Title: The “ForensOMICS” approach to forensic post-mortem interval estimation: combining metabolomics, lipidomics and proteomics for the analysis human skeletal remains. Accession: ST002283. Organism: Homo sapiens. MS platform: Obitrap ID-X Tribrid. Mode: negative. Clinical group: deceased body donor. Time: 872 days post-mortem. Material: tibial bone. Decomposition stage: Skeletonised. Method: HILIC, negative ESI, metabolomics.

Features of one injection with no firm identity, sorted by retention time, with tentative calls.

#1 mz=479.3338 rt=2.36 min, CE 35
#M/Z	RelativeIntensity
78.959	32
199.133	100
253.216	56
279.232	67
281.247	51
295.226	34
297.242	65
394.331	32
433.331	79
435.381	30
Best ion formula, uncertain: C28H47O6-. A better scan would help confirm this. (p = 0.83) The spectrum may be mixed.

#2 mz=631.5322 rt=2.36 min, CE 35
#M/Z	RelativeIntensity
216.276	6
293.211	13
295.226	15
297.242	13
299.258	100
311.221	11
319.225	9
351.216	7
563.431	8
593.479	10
Candidate ion formulas, none certain: C40H71O5- (58% of fragment height). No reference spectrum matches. The spectrum may be mixed.

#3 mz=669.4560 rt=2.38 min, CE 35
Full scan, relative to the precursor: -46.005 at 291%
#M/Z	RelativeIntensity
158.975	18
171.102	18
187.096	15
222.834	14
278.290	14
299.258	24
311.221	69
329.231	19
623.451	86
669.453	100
Neutral losses: CH2O2 to 623.451. Formula: undetermined. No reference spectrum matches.

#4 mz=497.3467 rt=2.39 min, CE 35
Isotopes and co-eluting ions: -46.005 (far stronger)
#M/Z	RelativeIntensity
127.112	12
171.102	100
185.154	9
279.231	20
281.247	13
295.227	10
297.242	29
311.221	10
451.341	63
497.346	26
Neutral losses: CH2O2 to 451.341. Peaks explained: 451.341 C27H47O5-, 297.242 C18H33O3-, 171.102 C9H15O3-. Best ion formula, uncertain: C28H49O7-. (p = 0.66)

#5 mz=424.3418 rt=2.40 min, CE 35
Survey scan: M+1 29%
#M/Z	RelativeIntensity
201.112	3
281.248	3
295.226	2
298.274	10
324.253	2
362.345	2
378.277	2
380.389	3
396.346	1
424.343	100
Neutral losses: CO to 396.346. Best ion formula, uncertain: C25H46NO4-. A better scan would help confirm this. (p = 0.81)

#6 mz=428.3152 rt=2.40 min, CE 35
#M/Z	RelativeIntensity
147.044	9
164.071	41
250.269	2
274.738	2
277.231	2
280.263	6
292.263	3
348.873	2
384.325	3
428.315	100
Fragments: 280.263 C18H34NO-, 164.071 C9H10NO2-, 147.044 C9H7O2-. Tentatively the lipid FA 18:1 amide of phenylalanine (C27H43NO3, [M-H]-). (p = 0.62) The spectrum may be mixed.

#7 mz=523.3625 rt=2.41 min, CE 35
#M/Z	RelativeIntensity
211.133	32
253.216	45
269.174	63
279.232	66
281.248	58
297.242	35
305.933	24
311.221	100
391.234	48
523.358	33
Ion formula C30H51O7-; adduct and structure open. Likely class: Glycerolipids. A better scan would help confirm this. (p = 0.97) The spectrum may be mixed.

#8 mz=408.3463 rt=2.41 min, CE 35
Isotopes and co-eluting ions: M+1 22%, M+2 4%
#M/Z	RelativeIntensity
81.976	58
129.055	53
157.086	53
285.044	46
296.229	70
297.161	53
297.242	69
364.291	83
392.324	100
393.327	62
Best ion formula, uncertain: C25H46NO3-. A better scan would help confirm this. Much of the strong signal is not assigned to this ion.

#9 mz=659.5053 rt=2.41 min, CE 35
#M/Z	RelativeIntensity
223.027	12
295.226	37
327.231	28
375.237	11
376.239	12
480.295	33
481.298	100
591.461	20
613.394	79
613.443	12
Best ion formula, uncertain: C36H72N2O6P-. A better scan would help confirm this. Much of the strong signal is not assigned to this ion. The spectrum may be mixed.

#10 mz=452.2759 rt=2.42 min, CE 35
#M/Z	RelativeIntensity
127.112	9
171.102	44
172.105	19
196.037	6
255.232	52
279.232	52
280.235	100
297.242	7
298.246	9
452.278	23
Best ion formula, uncertain: C21H43NO7P-. A better scan would help confirm this. (p = 0.73) The spectrum may be mixed.

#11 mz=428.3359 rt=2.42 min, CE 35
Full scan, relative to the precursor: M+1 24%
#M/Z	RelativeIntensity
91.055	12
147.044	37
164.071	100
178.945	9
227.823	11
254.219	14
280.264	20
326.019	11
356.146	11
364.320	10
Neutral losses: CH2O2 + H2O to 364.320. Best ion formula, uncertain: C24H46NO5-. Another ion of the same compound would help confirm this. (p = 0.88)

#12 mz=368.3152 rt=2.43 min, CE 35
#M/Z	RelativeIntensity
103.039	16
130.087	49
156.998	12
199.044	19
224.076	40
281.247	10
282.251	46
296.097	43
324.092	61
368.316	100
Fragment formulas: 130.087 C6H12NO2-, 103.039 C4H7O3-. Ion formula C22H42NO3-; adduct and structure open. The spectrum may be mixed.

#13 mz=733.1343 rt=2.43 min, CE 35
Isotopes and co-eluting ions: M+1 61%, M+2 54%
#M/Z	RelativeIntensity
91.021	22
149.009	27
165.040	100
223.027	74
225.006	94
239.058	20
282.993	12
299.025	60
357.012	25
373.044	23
Candidate ion formulas, none certain: C29H33O20S- (90% of fragment height); C34H34ClO14S- (90% of fragment height). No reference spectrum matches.

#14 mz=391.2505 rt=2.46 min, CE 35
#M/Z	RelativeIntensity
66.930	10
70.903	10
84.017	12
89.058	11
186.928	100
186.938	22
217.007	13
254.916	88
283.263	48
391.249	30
Best ion formula, uncertain: C20H39O5S-. A better scan would help confirm this. Much of the strong signal is not assigned to this ion.

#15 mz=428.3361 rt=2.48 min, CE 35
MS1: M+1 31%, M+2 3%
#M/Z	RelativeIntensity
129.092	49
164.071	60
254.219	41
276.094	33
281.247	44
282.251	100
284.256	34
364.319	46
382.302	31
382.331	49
Neutral losses: CH2O2 to 382.331, CH2O2 + H2O to 364.319. Best ion formula, uncertain: C24H46NO5-. Another ion of the same compound would help confirm this. (p = 0.87)

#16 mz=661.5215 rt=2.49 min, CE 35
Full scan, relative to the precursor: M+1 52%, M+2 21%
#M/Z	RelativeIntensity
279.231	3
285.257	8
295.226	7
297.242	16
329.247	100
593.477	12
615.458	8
Fragment formulas: 329.247 C22H33O2-, 297.242 C18H33O3-, 295.226 C18H31O3-, 285.257 C21H33-. Ion C44H69O4-, likely [M-H]- of C44H70O4; structure open. (p = 0.88).
Ranked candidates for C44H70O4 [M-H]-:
- CCC=CCC=CCC=CCC=CCC=CCCCCCC(=O)OC(C=CCC=CCC=CCCCCC)CCCCCCCC(=O)O (0.30)
- CCC=CCC=CCC=CCC=CCC=CCCCCCC(=O)OC(CCCCCCC=CCC=CCC=CCCCCC)CC(=O)O (in silico) (0.05)
- none of these (0.65)

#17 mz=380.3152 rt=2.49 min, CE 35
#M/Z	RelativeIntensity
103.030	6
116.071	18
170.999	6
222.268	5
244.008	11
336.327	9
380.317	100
Tentatively the lipid FA 18:1 amide of valine (C23H43NO3, [M-H]-). The spectrum may be mixed.

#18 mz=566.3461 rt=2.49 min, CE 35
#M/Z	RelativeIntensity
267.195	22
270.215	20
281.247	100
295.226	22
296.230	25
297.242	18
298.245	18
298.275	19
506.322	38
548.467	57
Neutral losses: C2H4O2 to 506.322. Fragments: 506.322 C25H49NO7P-, 295.226 C18H31O3-, 281.247 C18H33O2-, 267.195 C16H27O3-. Ion C27H53NO9P-, likely [M+HCOO]- of C26H52NO7P; structure open. Likely class: Glycerophospholipids. (p = 0.80) The spectrum may be mixed.

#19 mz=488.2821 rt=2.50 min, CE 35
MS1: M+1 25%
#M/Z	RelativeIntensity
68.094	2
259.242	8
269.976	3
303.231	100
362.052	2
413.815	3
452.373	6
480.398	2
Candidate ion formulas, none certain: C31H38NO4- (56% of fragment height); C24H42NO9- (56% of fragment height). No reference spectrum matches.

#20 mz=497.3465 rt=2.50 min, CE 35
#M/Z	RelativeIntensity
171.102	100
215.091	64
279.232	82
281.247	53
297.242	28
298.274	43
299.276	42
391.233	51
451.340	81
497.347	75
Neutral losses: CH2O2 to 451.340. Assigned ions: 279.232 C18H31O2-, 171.102 C9H15O3-. Best ion formula, uncertain: C28H49O7-. (p = 0.66) The spectrum may be mixed.

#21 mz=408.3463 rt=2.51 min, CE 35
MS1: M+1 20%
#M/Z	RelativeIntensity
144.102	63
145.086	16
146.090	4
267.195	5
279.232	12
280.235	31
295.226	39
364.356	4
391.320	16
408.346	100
Neutral losses: NH3 to 391.320. Main product ions: 391.320 C25H43O3-, 295.226 C18H31O3-, 279.232 C18H31O2-, 267.195 C16H27O3-, 145.086 C7H13O3-, 144.102 C7H14NO2-. Ion C25H46NO3-, likely [M-H]- of C25H47NO3; structure open. (p = 0.81).
Ranked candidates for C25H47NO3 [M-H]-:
- CCCCCCCCC=CCCCCCCCC(=O)NC(CCCCC)C(=O)O (in silico) (0.07)
- none of these (0.93)

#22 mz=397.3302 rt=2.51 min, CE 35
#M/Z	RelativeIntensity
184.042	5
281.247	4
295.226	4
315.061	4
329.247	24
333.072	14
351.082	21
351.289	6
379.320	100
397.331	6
Neutral losses: H2O to 379.320. Ion C24H45O4-, likely [M-H]- of C24H46O4; structure open. Likely class: Fatty Acyls. A better scan would help confirm this. (p = 0.92) The spectrum may be mixed.

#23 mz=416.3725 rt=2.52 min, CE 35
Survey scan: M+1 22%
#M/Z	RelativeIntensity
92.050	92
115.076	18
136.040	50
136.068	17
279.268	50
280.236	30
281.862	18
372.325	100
Candidate ion formulas, none certain: C24H50NO4- (60% of fragment height). If right, neutral C24H51NO4, [M-H]-. Under C24H50NO4-: fragment formulas: 115.076 C6H11O2-, 92.050 C6H6N-. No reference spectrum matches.

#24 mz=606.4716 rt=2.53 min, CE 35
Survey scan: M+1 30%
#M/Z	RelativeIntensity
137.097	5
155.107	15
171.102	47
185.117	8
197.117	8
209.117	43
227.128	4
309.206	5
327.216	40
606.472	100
Candidate ion formulas, none certain: C36H64NO6- (98% of fragment height). If right, neutral C36H65NO6, [M-H]-. Under C36H64NO6-: assigned ions: 327.216 C18H31O5-, 209.117 C12H17O3-, 197.117 C11H17O3-, 185.117 C10H17O3-, 171.102 C9H15O3-, 155.107 C9H15O2-. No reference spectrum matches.

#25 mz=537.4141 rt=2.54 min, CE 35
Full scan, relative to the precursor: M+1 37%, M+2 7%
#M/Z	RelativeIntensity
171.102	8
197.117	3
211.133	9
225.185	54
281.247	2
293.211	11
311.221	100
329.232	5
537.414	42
Peaks explained: 311.221 C18H31O4-, 225.185 C14H25O2-. Best ion formula, uncertain: C32H57O6-. (p = 0.75)

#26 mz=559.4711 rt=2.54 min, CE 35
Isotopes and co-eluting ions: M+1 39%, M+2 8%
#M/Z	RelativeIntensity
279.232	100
Ion formula C36H63O4-; adduct and structure open. A better scan would help confirm this. (p = 0.97)

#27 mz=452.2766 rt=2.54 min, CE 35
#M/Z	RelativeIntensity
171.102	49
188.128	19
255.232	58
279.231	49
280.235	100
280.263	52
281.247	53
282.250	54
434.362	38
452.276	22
Best ion formula, uncertain: C21H43NO7P-. A better scan would help confirm this. (p = 0.72) The spectrum may be mixed.

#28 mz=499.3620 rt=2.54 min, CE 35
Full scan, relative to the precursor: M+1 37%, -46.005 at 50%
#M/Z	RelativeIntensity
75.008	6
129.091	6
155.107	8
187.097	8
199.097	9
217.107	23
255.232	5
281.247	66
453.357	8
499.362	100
Neutral losses: CH2O2 to 453.357. Assigned ions: 453.357 C27H49O5-, 281.247 C18H33O2-, 217.107 C10H17O5-, 199.097 C10H15O4-, 187.097 C9H15O4-, 155.107 C9H15O2-. Best ion formula, uncertain: C28H51O7-. (p = 0.65)

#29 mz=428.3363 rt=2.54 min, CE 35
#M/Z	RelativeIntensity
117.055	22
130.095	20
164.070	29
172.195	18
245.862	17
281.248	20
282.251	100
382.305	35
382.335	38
Best ion formula, uncertain: C24H46NO5-. Another ion of the same compound would help confirm this.

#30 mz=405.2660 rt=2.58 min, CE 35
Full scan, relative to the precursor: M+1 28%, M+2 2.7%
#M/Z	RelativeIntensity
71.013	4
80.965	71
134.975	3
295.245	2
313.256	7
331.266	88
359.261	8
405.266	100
Neutral losses: C2H2O3 to 331.266. Candidate ion formulas, none certain: C21H41O5S- (97% of fragment height). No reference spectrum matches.

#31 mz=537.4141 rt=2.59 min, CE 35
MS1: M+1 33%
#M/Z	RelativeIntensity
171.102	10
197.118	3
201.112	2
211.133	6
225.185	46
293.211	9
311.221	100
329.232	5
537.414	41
Best ion formula, uncertain: C32H57O6-. (p = 0.75)

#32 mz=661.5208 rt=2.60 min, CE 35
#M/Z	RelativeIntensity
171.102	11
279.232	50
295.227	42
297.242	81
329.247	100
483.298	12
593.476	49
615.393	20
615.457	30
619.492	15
Ion C44H69O4-, likely [M-H]- of C44H70O4; structure open. (p = 0.85) The spectrum may be mixed.
Ranked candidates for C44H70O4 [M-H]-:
- CCC=CCC=CCC=CCC=CCC=CCCCCCC(=O)OC(C=CCC=CCC=CCCCCC)CCCCCCCC(=O)O (0.30)
- CCC=CCC=CCC=CCC=CCC=CCCCCCC(=O)OC(CCCCCCC=CCC=CCC=CCCCCC)CC(=O)O (in silico) (0.05)
- none of these (0.65)

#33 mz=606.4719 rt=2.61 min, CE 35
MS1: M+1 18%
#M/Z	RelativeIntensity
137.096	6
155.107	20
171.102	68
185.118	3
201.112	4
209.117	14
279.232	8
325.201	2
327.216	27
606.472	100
Candidate ion formulas, none certain: C36H64NO6- (92% of fragment height). Under C36H64NO6-: fragments: 327.216 C18H31O5-, 171.102 C9H15O3-, 155.107 C9H15O2-. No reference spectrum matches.

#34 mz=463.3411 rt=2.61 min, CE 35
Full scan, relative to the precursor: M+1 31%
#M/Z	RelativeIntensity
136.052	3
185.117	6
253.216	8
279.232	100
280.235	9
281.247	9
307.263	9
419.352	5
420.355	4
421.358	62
Ion formula C28H47O5-; adduct and structure open. Likely class: Prenol lipids. A better scan would help confirm this. (p = 0.96)
